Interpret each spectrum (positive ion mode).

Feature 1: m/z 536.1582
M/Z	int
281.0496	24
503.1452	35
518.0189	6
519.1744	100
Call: Reads as siloxane background ion. A better scan would help confirm this. (p = 0.93). Elutes at 313 s.

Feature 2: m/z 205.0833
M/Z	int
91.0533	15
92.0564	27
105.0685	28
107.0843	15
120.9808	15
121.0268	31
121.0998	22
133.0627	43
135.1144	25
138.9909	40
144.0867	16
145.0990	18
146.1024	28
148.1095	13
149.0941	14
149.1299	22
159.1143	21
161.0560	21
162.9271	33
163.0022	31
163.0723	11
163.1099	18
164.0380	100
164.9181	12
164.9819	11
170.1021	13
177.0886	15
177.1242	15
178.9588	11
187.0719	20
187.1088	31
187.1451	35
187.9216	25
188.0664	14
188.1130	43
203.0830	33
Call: Best ion formula, uncertain: C10H14NaO3+. The call may need more than this one scan. Elutes at 368 s.

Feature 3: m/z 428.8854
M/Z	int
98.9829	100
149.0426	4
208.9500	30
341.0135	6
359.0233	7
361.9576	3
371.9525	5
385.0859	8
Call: Reads as inorganic or metal-containing ion. (p = 0.80). Elutes at 437 s.

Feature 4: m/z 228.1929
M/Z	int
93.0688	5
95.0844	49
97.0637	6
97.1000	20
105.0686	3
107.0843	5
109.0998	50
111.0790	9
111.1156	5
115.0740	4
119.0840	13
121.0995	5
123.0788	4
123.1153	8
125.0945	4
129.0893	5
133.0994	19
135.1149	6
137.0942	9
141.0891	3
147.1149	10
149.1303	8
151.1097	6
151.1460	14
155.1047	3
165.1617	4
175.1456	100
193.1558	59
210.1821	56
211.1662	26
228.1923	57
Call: Precursor loses NH3 to 211.1662, H2O to 210.1821, H2O + NH3 to 193.1558. Elutes at 415 s.

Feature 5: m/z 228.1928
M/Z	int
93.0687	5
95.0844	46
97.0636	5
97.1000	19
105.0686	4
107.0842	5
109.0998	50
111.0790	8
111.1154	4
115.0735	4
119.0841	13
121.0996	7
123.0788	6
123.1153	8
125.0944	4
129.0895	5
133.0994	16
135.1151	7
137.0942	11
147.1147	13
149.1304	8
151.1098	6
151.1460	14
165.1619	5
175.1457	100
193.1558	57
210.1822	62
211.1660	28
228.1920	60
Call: Precursor loses NH3 to 211.1660, H2O to 210.1822, H2O + NH3 to 193.1558. Elutes at 348 s.

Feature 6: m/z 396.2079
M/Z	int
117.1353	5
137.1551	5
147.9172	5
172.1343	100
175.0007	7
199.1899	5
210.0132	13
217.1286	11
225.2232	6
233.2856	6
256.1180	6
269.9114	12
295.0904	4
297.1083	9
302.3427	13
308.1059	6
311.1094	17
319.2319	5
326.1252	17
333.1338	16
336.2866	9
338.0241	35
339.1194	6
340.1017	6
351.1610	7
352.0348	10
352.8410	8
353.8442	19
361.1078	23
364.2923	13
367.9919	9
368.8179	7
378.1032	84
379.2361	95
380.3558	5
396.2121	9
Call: Best ion formula, uncertain: C23H27FN3O2+. A better scan would help confirm this. Some main peaks are unassigned, so the spectrum may be mixed. Elutes at 328 s.

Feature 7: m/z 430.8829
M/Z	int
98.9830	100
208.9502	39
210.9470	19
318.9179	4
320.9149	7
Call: Reads as inorganic or metal-containing ion. (p = 0.80). Elutes at 334 s.

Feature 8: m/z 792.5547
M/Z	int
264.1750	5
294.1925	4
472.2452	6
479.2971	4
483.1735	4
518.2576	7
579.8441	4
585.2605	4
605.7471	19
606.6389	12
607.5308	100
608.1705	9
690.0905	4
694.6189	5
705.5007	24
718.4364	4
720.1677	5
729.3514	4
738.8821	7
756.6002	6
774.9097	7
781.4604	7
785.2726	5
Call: Best ion formula, uncertain: C45H79NO8P+. (p = 0.58). Elutes at 308 s.
Annotated peaks: 264.1750 C19H22N+ | 472.2452 C23H39NO7P+ | 607.5308 C38H71O5+

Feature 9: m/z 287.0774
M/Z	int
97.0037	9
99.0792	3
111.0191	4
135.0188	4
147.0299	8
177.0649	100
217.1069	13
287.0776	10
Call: Formula candidates: C13H11N4O4+ (score 0.75, explains 75%). Top candidate: [M+H]+ of C13H10N4O4. Under C13H11N4O4+: assigned ions: 177.0649 C9H9N2O2+, 97.0037 C3HN2O2+. Elutes at 362 s.

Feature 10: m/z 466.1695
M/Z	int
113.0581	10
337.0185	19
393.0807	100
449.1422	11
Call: Precursor loses NH3 to 449.1422. Elutes at 384 s.

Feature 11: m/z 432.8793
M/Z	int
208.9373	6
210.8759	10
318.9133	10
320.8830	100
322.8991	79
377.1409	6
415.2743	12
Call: Reads as inorganic or metal-containing ion. (p = 0.80). Elutes at 413 s.

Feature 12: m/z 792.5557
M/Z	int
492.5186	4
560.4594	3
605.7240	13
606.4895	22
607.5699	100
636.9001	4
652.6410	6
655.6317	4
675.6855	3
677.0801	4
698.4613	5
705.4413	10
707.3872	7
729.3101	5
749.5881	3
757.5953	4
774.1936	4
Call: A weak lead: PE 40:6, C45H78NO8P, [M+H]+. A better scan would help confirm this. (p = 0.64). Elutes at 443 s.
Annotated peaks: 606.4895 C40H64NO3+ | 607.5699 C42H73NO+•

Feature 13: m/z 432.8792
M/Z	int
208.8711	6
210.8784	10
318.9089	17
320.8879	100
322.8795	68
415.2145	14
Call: Reads as inorganic or metal-containing ion. A better scan would help confirm this. (p = 0.76). Elutes at 318 s.

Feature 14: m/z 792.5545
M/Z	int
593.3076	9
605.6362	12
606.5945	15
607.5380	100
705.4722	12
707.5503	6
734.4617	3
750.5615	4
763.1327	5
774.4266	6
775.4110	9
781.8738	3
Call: A weak lead: PA 42:7, C45H75O8P, [M+NH4]+. (p = 0.58). Elutes at 377 s.
Annotated peaks: 705.4722 C40H68NO7P+•

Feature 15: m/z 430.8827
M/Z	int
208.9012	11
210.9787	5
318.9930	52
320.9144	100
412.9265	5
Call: Reads as inorganic or metal-containing ion. A better scan would help confirm this. (p = 0.78). Elutes at 404 s.

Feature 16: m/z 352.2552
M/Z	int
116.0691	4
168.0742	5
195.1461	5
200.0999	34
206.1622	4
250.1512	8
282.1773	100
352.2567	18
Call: No annotation. Elutes at 360 s.

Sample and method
Source: Homo sapiens
MS platform: LTQ Orbitrap Velos
Study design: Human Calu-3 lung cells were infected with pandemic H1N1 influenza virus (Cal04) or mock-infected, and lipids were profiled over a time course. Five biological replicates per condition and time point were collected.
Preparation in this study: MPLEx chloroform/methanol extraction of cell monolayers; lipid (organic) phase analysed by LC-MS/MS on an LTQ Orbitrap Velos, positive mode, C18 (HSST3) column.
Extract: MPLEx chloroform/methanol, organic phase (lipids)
Material: cultured lung cells, lipid extract
Strain: Calu-3
Treatment: pandemic H1N1 influenza virus (Cal04)
Time: 24 h
Method: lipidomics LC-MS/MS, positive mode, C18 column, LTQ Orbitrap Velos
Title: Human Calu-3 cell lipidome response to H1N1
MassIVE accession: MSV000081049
